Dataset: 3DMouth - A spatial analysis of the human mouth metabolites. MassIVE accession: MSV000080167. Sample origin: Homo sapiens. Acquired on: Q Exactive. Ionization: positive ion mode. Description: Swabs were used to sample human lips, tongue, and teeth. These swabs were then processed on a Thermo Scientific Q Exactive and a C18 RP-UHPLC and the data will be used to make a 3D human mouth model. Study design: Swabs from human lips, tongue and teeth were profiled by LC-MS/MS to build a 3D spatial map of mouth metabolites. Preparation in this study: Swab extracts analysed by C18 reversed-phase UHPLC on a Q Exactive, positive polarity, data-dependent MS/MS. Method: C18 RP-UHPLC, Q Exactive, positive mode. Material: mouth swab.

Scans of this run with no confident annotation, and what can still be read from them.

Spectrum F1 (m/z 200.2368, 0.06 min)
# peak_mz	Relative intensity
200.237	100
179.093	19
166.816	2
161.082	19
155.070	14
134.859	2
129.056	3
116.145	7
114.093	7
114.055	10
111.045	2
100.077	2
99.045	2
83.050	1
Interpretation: Tentative composition C13H30N+. This scan alone may not settle the call.

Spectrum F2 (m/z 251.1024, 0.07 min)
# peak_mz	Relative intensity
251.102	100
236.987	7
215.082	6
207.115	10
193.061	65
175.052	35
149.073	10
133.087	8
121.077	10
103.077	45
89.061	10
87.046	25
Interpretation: Low-mass fragments fit 103.077 C5H11O2+, 89.061 C4H9O2+, 87.046 C4H7O2+. Often a marker: 89.061 (polyethylene glycol unit); isomers are possible.

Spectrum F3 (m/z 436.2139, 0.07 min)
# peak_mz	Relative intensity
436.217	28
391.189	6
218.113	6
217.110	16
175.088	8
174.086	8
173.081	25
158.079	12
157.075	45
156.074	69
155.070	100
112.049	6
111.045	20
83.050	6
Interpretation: Reads as magnesium adduct ion (MgC16H34N3O9+).

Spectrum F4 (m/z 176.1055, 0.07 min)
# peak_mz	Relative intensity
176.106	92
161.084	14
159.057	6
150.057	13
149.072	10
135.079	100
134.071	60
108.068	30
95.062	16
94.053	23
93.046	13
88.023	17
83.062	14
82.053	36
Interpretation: Tentative composition C11H14NO+. This scan alone may not settle the call.
Assigned peaks: 176.106 = C11H14NO+ precursor; 135.079 = C9H11O+ (C2H3N lost)

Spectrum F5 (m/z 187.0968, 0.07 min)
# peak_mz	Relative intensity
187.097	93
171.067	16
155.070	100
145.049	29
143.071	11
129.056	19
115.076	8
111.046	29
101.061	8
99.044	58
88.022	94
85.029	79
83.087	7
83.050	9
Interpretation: C9H15O4+; most likely C9H14O4 as [M+H]+. No structure assigned.
Candidates for C9H14O4 [M+H]+, with the chance of each: 4-(1-methoxyethoxy)-2,5-dimethylfuran-3-one, COC(C)OC1=C(C)OC(C)C1=O, p=0.16; none of these, p=0.84
Assigned peaks: 187.097 = C9H15O4+ precursor; 171.067 = C8H11O4+ (CH4 lost); 145.049 = C6H9O4+ (C3H6 lost); 143.071 = C7H11O3+ (C2H4O lost); 129.056 = C6H9O3+ (C3H6O lost); 115.076 = C6H11O2+ (C3H4O2 lost); 111.046 = C6H7O2+ (C3H8O2 lost); 101.061 = C5H9O2+ (C4H6O2 lost); 99.044 = C5H7O2+ (C4H8O2 lost); 85.029 = C4H5O2+ (C5H10O2 lost); 83.087 = C6H11+ (C3H4O4 lost); 83.050 = C5H7O+ (C4H8O3 lost)

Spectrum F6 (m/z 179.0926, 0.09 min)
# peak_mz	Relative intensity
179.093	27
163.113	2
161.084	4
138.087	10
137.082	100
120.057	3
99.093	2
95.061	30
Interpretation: C8H11N4O+; most likely C8H10N4O as [M+H]+. No structure assigned.
Assigned peaks: 179.093 = C8H11N4O+ precursor; 161.084 = C8H9N4+ (H2O lost); 137.082 = C6H9N4+ (C2H2O lost); 95.061 = C5H7N2+ (C3H4N2O lost)

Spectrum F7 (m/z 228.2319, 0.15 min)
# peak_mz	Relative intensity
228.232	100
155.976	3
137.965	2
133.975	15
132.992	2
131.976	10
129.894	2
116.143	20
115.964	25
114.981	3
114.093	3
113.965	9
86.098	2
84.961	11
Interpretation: Tentative composition C14H30NO+.

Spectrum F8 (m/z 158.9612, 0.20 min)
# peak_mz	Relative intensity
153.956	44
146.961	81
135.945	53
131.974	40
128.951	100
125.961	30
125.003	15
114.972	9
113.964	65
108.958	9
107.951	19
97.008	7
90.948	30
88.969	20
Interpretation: Likely inorganic or metal-containing ion.

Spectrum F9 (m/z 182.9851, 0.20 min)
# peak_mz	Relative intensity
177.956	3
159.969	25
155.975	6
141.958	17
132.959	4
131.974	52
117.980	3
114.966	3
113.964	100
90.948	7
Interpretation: Likely inorganic or metal-containing ion.

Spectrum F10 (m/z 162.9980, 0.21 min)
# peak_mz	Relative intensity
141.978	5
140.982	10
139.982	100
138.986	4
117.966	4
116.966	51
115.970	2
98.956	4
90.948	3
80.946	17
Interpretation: Likely inorganic or metal-containing ion.

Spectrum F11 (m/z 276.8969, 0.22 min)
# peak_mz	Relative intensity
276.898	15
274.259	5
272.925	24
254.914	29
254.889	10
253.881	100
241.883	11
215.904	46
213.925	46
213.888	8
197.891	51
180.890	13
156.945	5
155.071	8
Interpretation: Likely inorganic or metal-containing ion.

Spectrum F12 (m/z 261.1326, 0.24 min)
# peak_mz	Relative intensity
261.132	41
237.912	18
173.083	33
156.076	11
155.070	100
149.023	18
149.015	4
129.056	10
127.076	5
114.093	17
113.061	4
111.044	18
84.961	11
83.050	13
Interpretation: Reads as magnesium adduct ion (MgC12H19N3O2+).

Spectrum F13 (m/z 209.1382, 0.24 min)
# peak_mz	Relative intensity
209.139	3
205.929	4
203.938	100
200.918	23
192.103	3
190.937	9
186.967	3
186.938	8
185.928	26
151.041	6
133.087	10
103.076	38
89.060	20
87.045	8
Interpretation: Ion formula C9H21O5+; adduct and structure open. Much of the strong signal is not assigned to this ion.

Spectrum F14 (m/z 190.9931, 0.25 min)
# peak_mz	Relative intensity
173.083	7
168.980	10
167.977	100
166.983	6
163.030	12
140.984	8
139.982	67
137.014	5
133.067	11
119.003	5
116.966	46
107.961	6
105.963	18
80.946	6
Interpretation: Likely inorganic or metal-containing ion.

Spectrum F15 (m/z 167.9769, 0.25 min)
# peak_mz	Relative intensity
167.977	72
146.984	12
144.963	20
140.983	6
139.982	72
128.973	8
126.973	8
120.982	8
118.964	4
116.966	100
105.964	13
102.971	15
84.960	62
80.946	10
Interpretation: Likely inorganic or metal-containing ion.

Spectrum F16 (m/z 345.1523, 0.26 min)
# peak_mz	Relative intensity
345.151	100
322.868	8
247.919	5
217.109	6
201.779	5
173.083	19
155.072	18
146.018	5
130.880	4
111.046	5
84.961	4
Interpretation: Ion formula C14H26NaO8+; adduct and structure open. This ion alone may not settle the call.

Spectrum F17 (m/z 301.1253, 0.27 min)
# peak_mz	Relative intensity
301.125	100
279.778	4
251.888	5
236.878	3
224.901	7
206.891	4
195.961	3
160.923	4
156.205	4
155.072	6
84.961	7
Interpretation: Tentative composition C12H22NaO7+. This scan alone may not settle the call.

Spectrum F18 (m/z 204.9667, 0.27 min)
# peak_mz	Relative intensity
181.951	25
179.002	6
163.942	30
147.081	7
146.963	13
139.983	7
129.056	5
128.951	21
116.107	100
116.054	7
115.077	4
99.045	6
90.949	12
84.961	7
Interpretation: Likely inorganic or metal-containing ion. This scan alone may not settle the call.

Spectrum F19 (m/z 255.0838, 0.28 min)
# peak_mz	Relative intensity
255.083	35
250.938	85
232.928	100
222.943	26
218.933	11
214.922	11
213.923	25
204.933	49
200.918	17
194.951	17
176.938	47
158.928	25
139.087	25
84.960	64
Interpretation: Tentative composition C10H16NaO6+. This ion alone may not settle the call. Much of the strong signal is not assigned to this ion.

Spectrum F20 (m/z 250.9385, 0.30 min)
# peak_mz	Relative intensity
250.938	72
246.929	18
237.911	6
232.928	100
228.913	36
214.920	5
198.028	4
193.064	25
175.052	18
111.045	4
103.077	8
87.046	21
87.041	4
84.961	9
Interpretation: Precursor loses H2O to 232.928.

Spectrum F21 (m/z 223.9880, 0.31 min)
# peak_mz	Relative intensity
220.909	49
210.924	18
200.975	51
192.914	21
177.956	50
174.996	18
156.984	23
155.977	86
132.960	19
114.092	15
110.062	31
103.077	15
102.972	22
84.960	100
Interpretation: Likely inorganic or metal-containing ion. This scan alone may not settle the call.

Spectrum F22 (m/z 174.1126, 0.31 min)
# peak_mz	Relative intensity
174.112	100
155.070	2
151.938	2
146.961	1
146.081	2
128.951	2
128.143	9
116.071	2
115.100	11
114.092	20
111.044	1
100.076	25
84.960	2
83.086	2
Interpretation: C8H16NO3+; most likely C8H15NO3 as [M+H]+. No structure assigned.
Assigned peaks: 174.112 = C8H16NO3+ precursor; 146.081 = C6H12NO3+ (C2H4 lost); 116.071 = C5H10NO2+ (C3H6O lost); 114.092 = C6H12NO+ (C2H4O2 lost); 111.044 = C6H7O2+ (C2H9NO lost); 100.076 = C5H10NO+ (C3H6O2 lost); 83.086 = C6H11+ (C2H5NO3 lost)

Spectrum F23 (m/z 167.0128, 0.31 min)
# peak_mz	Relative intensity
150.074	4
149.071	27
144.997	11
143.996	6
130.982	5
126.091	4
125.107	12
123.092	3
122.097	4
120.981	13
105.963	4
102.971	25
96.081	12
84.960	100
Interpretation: Reads as calcium adduct ion (CaC5H7N2O2+).

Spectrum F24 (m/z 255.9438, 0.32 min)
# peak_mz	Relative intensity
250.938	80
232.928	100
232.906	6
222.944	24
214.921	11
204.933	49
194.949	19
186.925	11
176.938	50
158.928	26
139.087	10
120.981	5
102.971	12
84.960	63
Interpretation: Likely inorganic or metal-containing ion.

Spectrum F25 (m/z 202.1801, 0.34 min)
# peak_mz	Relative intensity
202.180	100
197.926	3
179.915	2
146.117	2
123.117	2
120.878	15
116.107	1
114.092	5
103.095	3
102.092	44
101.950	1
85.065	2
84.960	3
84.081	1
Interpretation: [M+H]+ of C11H23NO2; best candidate, uncertain: 4-Hydroxy-1-(2-hydroxyethyl)-2,2,6,6-tetramethylpiperidine, CC1(C)CC(O)CC(C)(C)N1CCO. Class: Piperidines.
Candidates for C11H23NO2 [M+H]+, with the chance of each: 4-Hydroxy-1-(2-hydroxyethyl)-2,2,6,6-tetramethylpiperidine, CC1(C)CC(O)CC(C)(C)N1CCO, p=0.66; 1-(2-hydroxyethyl)-2,2,5,6-tetramethylpiperidin-4-ol, CC1C(O)CC(C)(C)N(CCO)C1C, p=0.03; none of these, p=0.31
Assigned peaks: 202.180 = C11H24NO2+ precursor; 123.117 = C9H15+ (C2H9NO2 lost); 114.092 = C6H12NO+ (C5H12O lost); 102.092 = C5H12NO+ (C6H12O lost); 85.065 = C5H9O+ (C6H15NO lost)

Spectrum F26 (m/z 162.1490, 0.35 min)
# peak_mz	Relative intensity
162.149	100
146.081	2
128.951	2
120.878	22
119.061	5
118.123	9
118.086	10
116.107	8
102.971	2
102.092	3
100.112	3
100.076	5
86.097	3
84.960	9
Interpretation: Ion formula C8H20NO2+; adduct and structure open. Class: Organonitrogen compounds.
Assigned peaks: 162.149 = C8H20NO2+ precursor; 118.123 = C6H16NO+ (C2H4O lost); 118.086 = C5H12NO2+ (C3H8 lost); 116.107 = C6H14NO+ (C2H6O lost); 102.092 = C5H12NO+ (C3H8O lost); 100.112 = C6H14N+ (C2H6O2 lost); 100.076 = C5H10NO+ (C3H10O lost); 86.097 = C5H12N+ (C3H8O2 lost)

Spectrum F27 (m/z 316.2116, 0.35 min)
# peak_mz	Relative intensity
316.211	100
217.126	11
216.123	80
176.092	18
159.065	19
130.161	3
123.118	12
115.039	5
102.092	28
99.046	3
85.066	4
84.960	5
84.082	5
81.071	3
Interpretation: [M+H]+ of C16H29NO5; best candidate, uncertain: COC(=O)CCC(=O)OCCN1C(C)(C)CC(O)CC1(C)C.
Candidates for C16H29NO5 [M+H]+, with the chance of each: COC(=O)CCC(=O)OCCN1C(C)(C)CC(O)CC1(C)C, p=0.64; C=C(CC(=O)OC)OOCCN1C(C)(C)CC(O)CC1(C)C, p=0.06; COC(=O)CCC(=O)OCCN1C(C)(C)CCC(O)C1(C)C, p=0.03; none of these, p=0.27
Assigned peaks: 316.211 = C16H30NO5+ precursor; 216.123 = C10H18NO4+ (C6H12O lost); 176.092 = C7H14NO4+ (C9H16O lost); 159.065 = C7H11O4+ (C9H19NO lost); 123.118 = C9H15+ (C7H15NO5 lost); 115.039 = C5H7O3+; 102.092 = C5H12NO+; 85.066 = C5H9O+; 84.082 = C5H10N+

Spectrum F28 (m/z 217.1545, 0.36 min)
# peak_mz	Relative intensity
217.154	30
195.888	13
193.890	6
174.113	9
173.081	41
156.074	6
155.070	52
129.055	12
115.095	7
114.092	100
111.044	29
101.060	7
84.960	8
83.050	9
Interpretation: C10H21N2O3+; most likely C10H20N2O3 as [M+H]+. No structure assigned. This scan alone may not settle the call.
Assigned peaks: 217.154 = C10H21N2O3+ precursor; 174.113 = C8H16NO3+ (C2H5N lost); 129.055 = C6H9O3+ (C4H12N2 lost); 114.092 = C6H12NO+ (C4H9NO2 lost); 111.044 = C6H7O2+ (C4H14N2O lost); 101.060 = C5H9O2+ (C5H12N2O lost); 83.050 = C5H7O+ (C5H14N2O2 lost)

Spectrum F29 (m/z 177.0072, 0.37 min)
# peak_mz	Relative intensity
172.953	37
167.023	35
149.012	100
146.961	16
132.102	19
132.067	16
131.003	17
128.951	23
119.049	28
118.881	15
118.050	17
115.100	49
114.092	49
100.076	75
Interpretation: Likely metal adduct ion. This scan alone may not settle the call.
